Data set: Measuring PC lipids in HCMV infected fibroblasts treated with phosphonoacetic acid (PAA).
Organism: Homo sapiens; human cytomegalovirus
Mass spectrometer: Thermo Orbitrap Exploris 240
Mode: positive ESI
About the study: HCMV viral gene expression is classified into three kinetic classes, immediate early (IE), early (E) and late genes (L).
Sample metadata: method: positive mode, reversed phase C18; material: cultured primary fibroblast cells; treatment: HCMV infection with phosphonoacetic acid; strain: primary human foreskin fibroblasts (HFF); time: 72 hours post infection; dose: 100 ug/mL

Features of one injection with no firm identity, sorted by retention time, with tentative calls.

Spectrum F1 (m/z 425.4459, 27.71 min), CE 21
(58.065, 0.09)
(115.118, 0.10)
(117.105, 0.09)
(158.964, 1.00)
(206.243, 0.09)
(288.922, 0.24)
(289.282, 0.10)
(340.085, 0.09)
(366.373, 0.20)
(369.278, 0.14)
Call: No formula scored well. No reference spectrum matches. The spectrum may be mixed.

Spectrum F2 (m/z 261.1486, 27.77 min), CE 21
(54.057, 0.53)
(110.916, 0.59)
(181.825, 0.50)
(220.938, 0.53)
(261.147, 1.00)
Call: Tentative composition C16H21O3+. This scan alone may not settle the call.

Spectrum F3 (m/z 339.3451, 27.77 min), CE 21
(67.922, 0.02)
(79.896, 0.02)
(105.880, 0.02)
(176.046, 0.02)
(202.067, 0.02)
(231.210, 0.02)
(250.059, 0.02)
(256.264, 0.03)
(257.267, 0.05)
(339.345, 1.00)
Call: The ion is C22H44NO+. What was isolated is the M+1 isotope of that ion.

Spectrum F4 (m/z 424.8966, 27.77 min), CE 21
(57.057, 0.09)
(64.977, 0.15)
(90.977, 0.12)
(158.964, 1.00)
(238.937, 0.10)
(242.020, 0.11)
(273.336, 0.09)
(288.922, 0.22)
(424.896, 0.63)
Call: Reads as inorganic or metal-containing ion. Confidence 0.80.

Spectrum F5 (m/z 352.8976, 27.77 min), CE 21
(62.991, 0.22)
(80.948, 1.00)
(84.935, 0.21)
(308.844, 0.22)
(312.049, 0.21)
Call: Reads as inorganic or metal-containing ion. Confidence 0.65.

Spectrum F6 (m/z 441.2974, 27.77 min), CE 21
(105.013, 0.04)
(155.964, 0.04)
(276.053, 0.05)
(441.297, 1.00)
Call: Tentative composition C26H42NaO4+. This ion alone may not settle the call.

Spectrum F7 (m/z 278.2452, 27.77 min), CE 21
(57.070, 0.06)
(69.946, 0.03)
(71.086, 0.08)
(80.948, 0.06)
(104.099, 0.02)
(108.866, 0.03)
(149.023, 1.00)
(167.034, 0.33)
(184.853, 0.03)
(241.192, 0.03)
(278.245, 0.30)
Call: Tentative composition C16H33NNaO+. This ion alone may not settle the call.

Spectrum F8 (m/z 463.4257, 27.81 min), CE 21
(74.096, 1.00) "C4H12N+"
(88.074, 0.04)
(338.342, 0.43) "C22H44NO+"
(463.425, 0.15) "C29H55N2O2+ precursor"
Call: Tentative composition C29H55N2O2+. Confidence 0.89.

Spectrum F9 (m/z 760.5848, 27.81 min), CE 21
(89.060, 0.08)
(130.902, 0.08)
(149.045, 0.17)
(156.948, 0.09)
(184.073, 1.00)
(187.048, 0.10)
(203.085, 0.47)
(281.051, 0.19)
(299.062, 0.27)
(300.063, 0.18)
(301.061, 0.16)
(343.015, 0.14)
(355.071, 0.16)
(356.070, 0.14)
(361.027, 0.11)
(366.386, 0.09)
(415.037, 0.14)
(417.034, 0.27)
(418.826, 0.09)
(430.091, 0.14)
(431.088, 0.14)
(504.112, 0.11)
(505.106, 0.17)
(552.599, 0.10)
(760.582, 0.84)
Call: No formula scored well. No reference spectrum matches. The spectrum may be mixed.

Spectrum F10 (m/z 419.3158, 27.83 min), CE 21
(51.001, 0.16)
(57.070, 0.20) "C4H9+"
(71.086, 1.00) "C5H11+"
(81.116, 0.14)
(85.101, 0.57) "C6H13+"
(120.132, 0.13)
(127.148, 0.21) "C9H19+"
(149.023, 0.70) "C8H5O3+"
(159.146, 0.13)
(160.090, 0.13)
(202.161, 0.17)
(225.060, 0.14)
(361.159, 0.14)
(419.314, 0.24) "C26H43O4+ precursor"
Call: Ion C26H43O4+, likely [M+H]+ of C26H42O4; structure open. Confidence 0.93.
Ranked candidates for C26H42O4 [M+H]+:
  Diisononyl phthalate, CC(C)CCCCCCOC(=O)c1ccccc1C(=O)OCCCCCCC(C)C: 0.30
  Bis(3,5,5-trimethylhexyl) phthalate, CC(CCOC(=O)c1ccccc1C(=O)OCCC(C)CC(C)(C)C)CC(C)(C)C: 0.05
  bis(2,4-dimethylheptyl) benzene-1,2-dicarboxylate, CCCC(C)CC(C)COC(=O)c1ccccc1C(=O)OCC(C)CC(C)CCC: 0.03
  none of these: 0.62

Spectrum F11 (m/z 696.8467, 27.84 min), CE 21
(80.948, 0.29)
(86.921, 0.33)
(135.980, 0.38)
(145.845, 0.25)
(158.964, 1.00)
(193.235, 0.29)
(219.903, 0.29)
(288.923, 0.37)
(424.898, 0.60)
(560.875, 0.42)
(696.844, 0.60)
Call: Reads as inorganic or metal-containing ion. Confidence 0.65.

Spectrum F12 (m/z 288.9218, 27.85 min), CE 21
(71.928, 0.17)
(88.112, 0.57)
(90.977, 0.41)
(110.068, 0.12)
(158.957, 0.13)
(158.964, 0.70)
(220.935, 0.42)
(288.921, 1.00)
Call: Reads as inorganic or metal-containing ion. Confidence 0.80.

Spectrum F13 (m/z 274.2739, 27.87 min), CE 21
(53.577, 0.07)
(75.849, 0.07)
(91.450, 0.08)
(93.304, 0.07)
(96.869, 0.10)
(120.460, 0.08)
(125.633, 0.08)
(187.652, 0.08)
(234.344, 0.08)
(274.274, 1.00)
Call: Tentative composition C16H36NO2+. This ion alone may not settle the call.

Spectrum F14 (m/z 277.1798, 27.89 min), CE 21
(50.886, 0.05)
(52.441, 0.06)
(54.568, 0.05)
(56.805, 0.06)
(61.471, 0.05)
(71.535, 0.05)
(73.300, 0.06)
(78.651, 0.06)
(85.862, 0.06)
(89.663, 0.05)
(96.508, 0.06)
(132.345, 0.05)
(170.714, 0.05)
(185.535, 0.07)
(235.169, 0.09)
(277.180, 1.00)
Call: The ion is C17H25O3+. This scan alone may not settle the call.

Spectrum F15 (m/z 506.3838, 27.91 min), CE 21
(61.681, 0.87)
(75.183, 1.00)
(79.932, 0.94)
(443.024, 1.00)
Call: Tentative composition C30H52NO5+. This scan alone may not settle the call. Much of the strong signal is not assigned to this ion.

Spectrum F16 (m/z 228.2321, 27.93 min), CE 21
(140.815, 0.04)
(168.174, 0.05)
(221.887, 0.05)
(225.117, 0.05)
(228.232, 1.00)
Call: Tentative composition C14H30NO+.

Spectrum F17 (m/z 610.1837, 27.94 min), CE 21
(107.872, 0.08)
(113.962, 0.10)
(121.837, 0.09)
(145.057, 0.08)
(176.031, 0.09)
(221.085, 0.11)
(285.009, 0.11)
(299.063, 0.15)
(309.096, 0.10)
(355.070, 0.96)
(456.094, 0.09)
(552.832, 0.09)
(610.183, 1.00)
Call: Reads as siloxane background ion. This scan alone may not settle the call. Confidence 0.93.

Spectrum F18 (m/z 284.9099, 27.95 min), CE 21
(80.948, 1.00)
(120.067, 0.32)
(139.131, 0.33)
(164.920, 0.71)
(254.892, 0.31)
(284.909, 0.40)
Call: Reads as inorganic or metal-containing ion. Confidence 0.65. The spectrum may be mixed.

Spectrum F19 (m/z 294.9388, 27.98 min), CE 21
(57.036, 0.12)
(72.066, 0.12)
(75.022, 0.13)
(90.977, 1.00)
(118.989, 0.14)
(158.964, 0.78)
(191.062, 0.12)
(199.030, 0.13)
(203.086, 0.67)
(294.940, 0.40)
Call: Reads as salt cluster ion (C4O4F6Na3+). Confidence 0.94.
